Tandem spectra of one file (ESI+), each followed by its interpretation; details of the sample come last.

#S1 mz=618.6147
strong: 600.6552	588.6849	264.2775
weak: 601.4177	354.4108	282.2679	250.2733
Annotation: The ion is C41H80NO2+. A better scan would help confirm this. Much of the strong signal is not assigned to this ion. Retention 63.3 min.

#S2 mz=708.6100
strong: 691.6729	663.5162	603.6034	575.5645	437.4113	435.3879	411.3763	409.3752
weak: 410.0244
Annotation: The ion is C43H82NO6+. A better scan would help confirm this. Retention 63.4 min.

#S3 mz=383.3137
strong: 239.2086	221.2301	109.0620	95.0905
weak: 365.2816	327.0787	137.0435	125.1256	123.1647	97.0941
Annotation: The ion is C23H43O4+. A better scan would help confirm this. Much of the strong signal is not assigned to this ion. Retention 63.4 min.

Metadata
Organism: Mus musculus
Acquired on: LTQ Orbitrap Velos Pro
Method: lipidomics LC-MS/MS positive mode, LTQ Orbitrap Velos Pro
Time: 2 days
Material: lung
Data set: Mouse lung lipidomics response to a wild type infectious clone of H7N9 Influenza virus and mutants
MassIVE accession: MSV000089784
